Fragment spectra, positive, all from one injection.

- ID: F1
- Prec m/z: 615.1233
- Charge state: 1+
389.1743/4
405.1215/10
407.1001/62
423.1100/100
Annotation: Ranked ion formulas (unconfirmed): C27H29NaO13P+ (score 0.14, explains 96%). RT 15.3 min. CE 35.

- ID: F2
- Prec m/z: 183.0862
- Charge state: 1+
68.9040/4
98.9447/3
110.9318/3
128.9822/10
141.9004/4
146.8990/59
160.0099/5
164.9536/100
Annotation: Best ion formula, uncertain: C6H15O6+. Much of the strong signal is not assigned to this ion. RT 15.5 min. CE 35.

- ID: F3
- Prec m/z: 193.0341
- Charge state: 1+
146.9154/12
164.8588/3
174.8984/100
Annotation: Likely inorganic or metal-containing ion. This scan alone may not settle the call. RT 15.3 min. CE 35.

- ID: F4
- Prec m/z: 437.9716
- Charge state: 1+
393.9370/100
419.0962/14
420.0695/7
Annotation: Likely inorganic or metal-containing ion. This scan alone may not settle the call. RT 14.9 min. CE 35.

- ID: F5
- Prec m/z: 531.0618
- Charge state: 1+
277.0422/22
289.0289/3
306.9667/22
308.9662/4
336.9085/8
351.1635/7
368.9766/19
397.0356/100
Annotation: Likely inorganic or metal-containing ion. This scan alone may not settle the call. RT 16.0 min. CE 35.

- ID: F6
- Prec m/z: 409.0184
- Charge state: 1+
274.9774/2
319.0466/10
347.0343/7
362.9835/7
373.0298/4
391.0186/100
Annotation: Likely inorganic or metal-containing ion. This scan alone may not settle the call. RT 15.5 min. CE 35.

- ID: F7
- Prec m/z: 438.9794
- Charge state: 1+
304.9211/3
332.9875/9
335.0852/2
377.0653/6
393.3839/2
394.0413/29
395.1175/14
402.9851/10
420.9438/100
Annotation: Likely inorganic or metal-containing ion. This scan alone may not settle the call. RT 15.6 min. CE 35.

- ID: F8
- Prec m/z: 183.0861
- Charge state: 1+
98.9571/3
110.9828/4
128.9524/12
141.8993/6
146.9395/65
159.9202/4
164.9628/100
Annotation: Best ion formula, uncertain: C6H15O6+. Much of the strong signal is not assigned to this ion. RT 16.4 min. CE 35.

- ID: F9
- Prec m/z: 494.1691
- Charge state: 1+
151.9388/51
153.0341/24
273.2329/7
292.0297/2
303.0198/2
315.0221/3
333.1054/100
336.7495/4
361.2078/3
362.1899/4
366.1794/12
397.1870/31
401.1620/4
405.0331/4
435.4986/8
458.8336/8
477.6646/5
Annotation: Unassigned. RT 14.6 min. CE 35.

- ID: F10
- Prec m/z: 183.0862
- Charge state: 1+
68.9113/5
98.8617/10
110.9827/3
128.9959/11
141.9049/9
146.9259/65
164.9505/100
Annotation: Best ion formula, uncertain: C6H15O6+. This scan alone may not settle the call. Much of the strong signal is not assigned to this ion. RT 14.5 min. CE 35.

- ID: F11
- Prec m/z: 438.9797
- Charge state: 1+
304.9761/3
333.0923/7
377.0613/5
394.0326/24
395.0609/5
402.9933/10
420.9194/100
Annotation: Likely inorganic or metal-containing ion. This scan alone may not settle the call. RT 14.8 min. CE 35.

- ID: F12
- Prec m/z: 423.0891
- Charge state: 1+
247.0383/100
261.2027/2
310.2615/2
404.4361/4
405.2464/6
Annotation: Ranked ion formulas (unconfirmed): C23H19O6S+ (score 0.16, explains 51%); C17H20NaO11+ (score 0.11, explains 51%). RT 14.0 min. CE 35.

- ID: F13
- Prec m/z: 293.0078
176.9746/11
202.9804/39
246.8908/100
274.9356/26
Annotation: Likely inorganic or metal-containing ion. RT 16.5 min. CE 35.

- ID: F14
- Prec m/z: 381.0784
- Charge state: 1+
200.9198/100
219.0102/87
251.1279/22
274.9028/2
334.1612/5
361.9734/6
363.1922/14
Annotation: Ranked ion formulas (unconfirmed): C13H23N2O5P2S+ (score 0.31, explains 63%). RT 14.9 min. CE 35.

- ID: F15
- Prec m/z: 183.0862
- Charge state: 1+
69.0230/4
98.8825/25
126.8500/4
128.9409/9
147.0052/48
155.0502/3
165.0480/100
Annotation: Best ion formula, uncertain: C6H15O6+. Much of the strong signal is not assigned to this ion. RT 15.0 min. CE 35.

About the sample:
Listed for the study as a whole: Petroselinum crispum, blank sample
Mass spectrometer: LTQ-FT (Thermo Fisher Scientific)
This injection: treatment: cultivation shelf grown, 34S labeled; organism: Petroselinum crispum; cultivar: Paramount; tissue: root
Data set: LC-MS analysis of parsley
